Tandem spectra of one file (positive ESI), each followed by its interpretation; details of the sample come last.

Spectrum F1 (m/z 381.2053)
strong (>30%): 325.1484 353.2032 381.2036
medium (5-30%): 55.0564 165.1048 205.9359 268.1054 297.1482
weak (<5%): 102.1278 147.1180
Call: By mass alone: 147.1180 C11H15+, 102.1278 C6H16N+. Formula: undetermined. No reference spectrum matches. Elutes at 2034 s.

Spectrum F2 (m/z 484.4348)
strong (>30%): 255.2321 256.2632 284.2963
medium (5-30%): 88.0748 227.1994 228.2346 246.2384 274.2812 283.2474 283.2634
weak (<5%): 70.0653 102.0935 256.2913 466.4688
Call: Formula candidates: C29H58NO4+, score 0.85. If right, neutral C29H57NO4, [M+H]+. If C29H58NO4+: fragments: 284.2963 C18H38NO+, 283.2634 C18H35O2+, 256.2632 C16H34NO+, 255.2321 C16H31O2+, 88.0748 C4H10NO+. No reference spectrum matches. Elutes at 2035 s.

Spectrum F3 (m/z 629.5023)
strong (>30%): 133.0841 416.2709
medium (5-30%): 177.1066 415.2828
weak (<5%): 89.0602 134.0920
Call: Ion formula probably C32H70NO10+. The selected precursor is its M+1 isotope peak. Elutes at 2038 s.

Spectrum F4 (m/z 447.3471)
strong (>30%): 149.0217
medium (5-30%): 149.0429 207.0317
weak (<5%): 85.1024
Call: Ion formula probably C28H47O4+. Much of the strong signal is not assigned to this ion. Elutes at 2041 s.

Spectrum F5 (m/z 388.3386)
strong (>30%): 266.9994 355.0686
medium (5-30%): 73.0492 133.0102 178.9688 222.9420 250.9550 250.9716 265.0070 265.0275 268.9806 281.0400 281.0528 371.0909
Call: Reads as siloxane background ion. Confidence 0.95. Elutes at 2043 s.

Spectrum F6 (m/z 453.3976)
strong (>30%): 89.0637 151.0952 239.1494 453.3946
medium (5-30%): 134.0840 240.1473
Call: Ion formula probably C24H54NO6+. The selected precursor is its M+1 isotope peak. Elutes at 2044 s.

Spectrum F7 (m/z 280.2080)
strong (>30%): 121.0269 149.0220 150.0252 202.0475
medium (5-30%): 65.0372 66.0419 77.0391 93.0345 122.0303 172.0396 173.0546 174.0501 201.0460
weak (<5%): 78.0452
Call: By mass alone: 77.0391 C6H5+. Formula: undetermined. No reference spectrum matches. Elutes at 2050 s.

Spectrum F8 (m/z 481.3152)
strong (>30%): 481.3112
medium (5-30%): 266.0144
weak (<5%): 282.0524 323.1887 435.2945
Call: Ion formula probably C25H46NaO7+. This ion alone may not settle the call. Elutes at 2052 s.

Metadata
Source given for the study: vinegar
Acquired on: Agilent 5977B,  TripleTOF5600
Material: commercial vinegar
Project: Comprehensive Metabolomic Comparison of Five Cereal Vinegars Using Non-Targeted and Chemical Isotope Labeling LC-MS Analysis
Tags: GC-MS, LC-MS
